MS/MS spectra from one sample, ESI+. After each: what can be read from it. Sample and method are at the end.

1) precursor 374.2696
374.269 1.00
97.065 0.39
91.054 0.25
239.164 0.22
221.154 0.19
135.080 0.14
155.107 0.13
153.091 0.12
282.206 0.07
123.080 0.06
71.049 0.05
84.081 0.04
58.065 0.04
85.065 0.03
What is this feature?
Tentative formulas, best first: C23H36NO3+, score 0.69. If right, neutral C23H35NO3, [M+H]+. Assuming C23H36NO3+: fragments: 282.206 C16H28NO3+, 239.164 C14H23O3+, 221.154 C14H21O2+, 155.107 C9H15O2+, 153.091 C9H13O2+, 135.080 C9H11O+, 123.080 C8H11O+, 97.065 C6H9O+, 91.054 C7H7+, 85.065 C5H9O+, 84.081 C5H10N+, 71.049 C4H7O+, 58.065 C3H8N+. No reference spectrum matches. RT 4.0 min.

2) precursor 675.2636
151.039 1.00 (C8H7O3+)
169.049 0.13 (C8H9O4+)
313.091 0.11 (C14H17O8+)
137.060 0.10 (C8H9O2+)
152.042 0.05
295.081 0.04 (C14H15O7+)
163.075 0.04 (C10H11O2+)
Which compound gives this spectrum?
[M+H]+ of C34H42O14; a weak lead is COc1cc(CC(CO)C(CO)Cc2ccc(OC3OC(COC(=O)c4ccc(O)c(OC)c4)C(O)C(O)C3O)c(OC)c2)ccc1O or something close to it. Likely class: Lignan glycosides. (p = 0.52). RT 4.0 min.
Ranked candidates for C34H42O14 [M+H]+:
COc1cc(CC(CO)C(CO)Cc2ccc(OC3OC(COC(=O)c4ccc(O)c(OC)c4)C(O)C(O)C3O)c(OC)c2)ccc1O: 0.41
something else: 0.59

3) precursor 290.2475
290.248 1.00 (C19H32NO+ (precursor))
91.054 0.41 (C7H7+ (loss of C12H25NO))
198.185 0.26 (C12H24NO+ (loss of C7H8))
245.117 0.15
171.138 0.14
58.065 0.10 (C3H8N+)
249.110 0.08
165.054 0.06
273.112 0.06
99.044 0.05
273.185 0.05
147.117 0.04 (C11H15+ (loss of C8H17NO))
163.112 0.04 (C11H15O+ (loss of C8H17N))
215.126 0.04
Identity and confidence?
[M+H]+ of C19H31NO; best candidate, uncertain: Bencyclane, CN(C)CCCOC1(Cc2ccccc2)CCCCCC1. (p = 0.57). RT 4.1 min.
Ranked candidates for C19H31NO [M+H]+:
Bencyclane, CN(C)CCCOC1(Cc2ccccc2)CCCCCC1: 0.57
something else: 0.43

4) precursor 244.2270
244.227 1.00 (C14H30NO2+ (precursor))
87.044 0.17 (C4H7O2+ (loss of C10H23N))
158.190 0.14 (C10H24N+ (loss of C4H6O2))
155.106 0.02
95.085 0.01 (C7H11+ (loss of C7H19NO2))
156.146 0.01
132.102 0.01 (C6H14NO2+ (loss of C8H16))
159.193 0.01
209.154 0.01
Best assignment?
Likely 3-carboxypropyl-dimethyl-octylazanium, CCCCCCCC[N+](C)(C)CCCC(=O)O (C14H30NO2, [M]+). (p = 0.76). RT 3.9 min.
Ranked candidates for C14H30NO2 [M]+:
3-carboxypropyl-dimethyl-octylazanium, CCCCCCCC[N+](C)(C)CCCC(=O)O: 0.76
something else: 0.24

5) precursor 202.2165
202.216 1.00 (C12H28NO+ (precursor))
58.065 0.33 (C3H8N+ (loss of C9H20O))
139.112 0.17
184.206 0.16 (C12H26N+ (loss of H2O))
121.101 0.11
69.070 0.05 (C5H9+ (loss of C7H19NO))
97.101 0.05 (C7H13+ (loss of C5H15NO))
81.070 0.05 (C6H9+ (loss of C6H19NO))
189.043 0.04
83.085 0.03 (C6H11+ (loss of C6H17NO))
139.051 0.03
162.067 0.03
93.070 0.03
97.065 0.02
Identity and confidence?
Ion C12H28NO+, likely [M+H]+ of C12H27NO; structure open. (p = 0.79). RT 3.9 min.
Ranked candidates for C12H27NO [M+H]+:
1-(dimethylamino)decan-5-ol, CCCCCC(O)CCCCN(C)C: 0.10
1-(ethylamino)decan-4-ol, CCCCCCC(O)CCCNCC: 0.07
1-aminododecan-2-ol, CCCCCCCCCCC(O)CN: 0.06
10-(dimethylamino)decan-5-ol, CCCCC(O)CCCCCN(C)C: 0.06
something else: 0.71

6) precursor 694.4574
89.060 1.00 (C4H9O2+)
133.086 0.47 (C6H13O3+)
131.107 0.26 (C7H15O2+)
87.080 0.19 (C5H11O+)
177.112 0.17 (C8H17O4+)
87.044 0.14 (C4H7O2+)
175.133 0.11 (C9H19O3+)
117.091 0.08 (C6H13O2+)
73.065 0.07 (C4H9O+)
69.070 0.06 (C5H9+)
694.467 0.05
Annotation?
Tentative composition C31H68NO15+. (p = 0.54). RT 4.2 min.
Ranked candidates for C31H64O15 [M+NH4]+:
CCCOCCOCCOCCOCCOCCOCCOCCOCCOCCOCCOCCOCCOCCOCCO: 0.26
something else: 0.74

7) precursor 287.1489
113.060 1.00 (C6H9O2+ (loss of C8H14O4))
85.065 0.36 (C5H9O+)
287.150 0.23 (C14H23O6+ (precursor))
145.049 0.18 (C6H9O4+ (loss of C8H14O2))
269.117 0.13
97.101 0.12 (C7H13+ (loss of C7H10O6))
101.060 0.11 (C5H9O2+ (loss of C9H14O4))
111.044 0.11 (C6H7O2+ (loss of C8H16O4))
129.055 0.11 (C6H9O3+ (loss of C8H14O3))
57.070 0.10 (C4H9+)
133.101 0.09 (C10H13+ (loss of C4H10O6))
125.096 0.09 (C8H13O+ (loss of C6H10O5))
100.076 0.09
113.096 0.08 (C7H13O+ (loss of C7H10O5))
Identity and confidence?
[M+H]+ of C14H22O6; best candidate, uncertain: C=C(C)C(=O)OCCOCCOCCOC(=O)C(=C)C. (p = 0.66). RT 4.2 min.
Ranked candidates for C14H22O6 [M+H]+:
C=C(C)C(=O)OCCOCCOCCOC(=O)C(=C)C: 0.66
something else: 0.34

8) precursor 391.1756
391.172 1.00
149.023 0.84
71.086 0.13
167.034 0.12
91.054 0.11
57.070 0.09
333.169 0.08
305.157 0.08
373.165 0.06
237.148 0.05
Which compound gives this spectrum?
Tentative formulas, best first: C21H27O7+, score 0.89. If right, neutral C21H26O7, [M+H]+. Assuming C21H27O7+: fragments: 373.165 C21H25O6+, 333.169 C19H25O5+, 237.148 C14H21O3+, 167.034 C8H7O4+, 149.023 C8H5O3+, 91.054 C7H7+, 71.086 C5H11+, 57.070 C4H9+. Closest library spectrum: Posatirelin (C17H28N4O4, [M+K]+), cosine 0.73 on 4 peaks; too weak to name it. RT 3.8 min.

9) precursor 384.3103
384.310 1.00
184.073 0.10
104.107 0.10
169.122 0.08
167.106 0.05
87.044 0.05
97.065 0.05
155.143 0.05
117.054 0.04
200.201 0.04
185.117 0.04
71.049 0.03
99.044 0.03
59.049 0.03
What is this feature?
Fragments with one fitting formula: 169.122 C10H17O2+, 155.143 C10H19O+, 117.054 C5H9O3+, 104.107 C5H14NO+, 99.044 C5H7O2+, 97.065 C6H9O+, 87.044 C4H7O2+, 71.049 C4H7O+, 59.049 C3H7O+. No confident formula. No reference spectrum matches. RT 3.9 min.

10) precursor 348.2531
348.253 1.00 (C21H34NO3+ (precursor))
213.148 0.60 (C12H21O3+ (loss of C9H13N))
91.054 0.29 (C7H7+)
256.190 0.15 (C14H26NO3+ (loss of C7H8))
195.138 0.11 (C12H19O2+ (loss of C9H15NO))
97.065 0.10 (C6H9O+)
58.065 0.08 (C3H8N+)
136.112 0.07 (C9H14N+)
71.049 0.04 (C4H7O+)
214.152 0.04
125.096 0.04 (C8H13O+)
109.101 0.03 (C8H13+)
Best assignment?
Ion C21H34NO3+, likely [M]+ of C21H34NO3; structure open. (p = 0.82). RT 3.9 min.

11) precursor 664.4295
89.060 1.00 (C4H9O2+)
133.086 0.62 (C6H13O3+)
119.052 0.33 (C5H11OS+)
664.432 0.26 (C30H66NO12S+ (precursor))
207.105 0.24 (C9H19O3S+)
87.044 0.23 (C4H7O2+)
163.078 0.23 (C7H15O2S+)
147.047 0.22 (C6H11O2S+)
177.112 0.17 (C8H17O4+)
251.131 0.16 (C11H23O4S+)
93.037 0.15 (C3H9OS+)
73.028 0.11 (C3H5O2+)
95.016 0.11 (C2H7O2S+)
189.094 0.08 (C9H17O2S+)
Annotation?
Tentative composition C30H66NO12S+. This spectrum alone may not be enough to confirm it. (p = 0.68). RT 4.2 min.
Ranked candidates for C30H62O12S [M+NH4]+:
CCCCCCCCCCCCCCOCCOCCOCCOCCOCCOCCOCCOCCOS(=O)(=O)O: 0.42
something else: 0.58

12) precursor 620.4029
89.060 1.00 (C4H9O2+)
133.086 0.61 (C6H13O3+)
119.052 0.35
437.214 0.31
620.402 0.27 (C31H58NO11+ (precursor))
163.078 0.26
207.105 0.26 (C15H13N+•)
147.047 0.23
87.044 0.20 (C4H7O2+)
251.131 0.19 (C17H17NO+•)
177.112 0.17 (C8H17O4+)
93.037 0.16
561.207 0.15
211.094 0.11
Which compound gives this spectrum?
Tentative composition C31H58NO11+. This spectrum alone may not be enough to confirm it. (p = 0.51). RT 4.1 min.

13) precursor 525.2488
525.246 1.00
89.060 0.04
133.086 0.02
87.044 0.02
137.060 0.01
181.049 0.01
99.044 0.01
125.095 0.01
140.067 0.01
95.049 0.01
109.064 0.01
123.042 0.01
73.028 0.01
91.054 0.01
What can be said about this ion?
Fragments with one fitting formula: 137.060 C8H9O2+, 133.086 C6H13O3+, 99.044 C5H7O2+, 95.049 C6H7O+, 91.054 C7H7+, 89.060 C4H9O2+, 87.044 C4H7O2+, 73.028 C3H5O2+. No confident formula. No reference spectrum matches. RT 4.0 min.

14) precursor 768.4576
73.028 1.00 (C3H5O2+)
89.060 0.55 (C4H9O2+)
133.086 0.32 (C6H13O3+)
177.112 0.11 (C8H17O4+)
205.107 0.10 (C9H17O5+)
87.044 0.10 (C4H7O2+)
Which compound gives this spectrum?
Ion C33H70NO18+, likely [M+NH4]+ of C33H66O18; structure open. (p = 0.77). RT 3.8 min.
Ranked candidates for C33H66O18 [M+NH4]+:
O=C(O)CCOCCOCCOCCOCCOCCOCCOCCOCCOCCOCCOCCOCCOCCOCCOCCO: 0.20
COC(=O)COCCOCCOCCOCCOCCOCCOCCOCCOCCOCCOCCOCCOCCOCCOCCO: 0.11
O=COCCOCCOCCOCCOCCOCCOCCOCCOCCOCCOCCOCCOCCOCCOCCOCCO (in silico): 0.09
something else: 0.60

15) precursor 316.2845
316.284 1.00 (C18H38NO3+ (precursor))
160.133 0.30 (C8H18NO2+ (loss of C10H20O))
83.085 0.13 (C6H11+)
149.060 0.09
150.063 0.08
97.101 0.07 (C7H13+)
69.070 0.06 (C5H9+)
99.044 0.05 (C5H7O2+)
55.055 0.04 (C4H7+)
107.049 0.04 (C7H7O+)
142.123 0.03 (C8H16NO+ (loss of C10H22O2))
263.164 0.02
125.096 0.02 (C8H13O+ (loss of C10H25NO2))
81.070 0.02 (C6H9+)
Which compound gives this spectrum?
Tentative composition C18H38NO3+. (p = 0.87). RT 4.0 min.

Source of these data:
Source given for the study: built environment
Acquired on: Q Exactive
Study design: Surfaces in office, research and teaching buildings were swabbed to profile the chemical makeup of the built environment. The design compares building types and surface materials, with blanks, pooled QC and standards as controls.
Sample metadata: method: C18 positive ESI Q Exactive Plus; material: plastic surface swab; setting: research building; surface location: water_fountain; extract: 50% ethanol
Dataset: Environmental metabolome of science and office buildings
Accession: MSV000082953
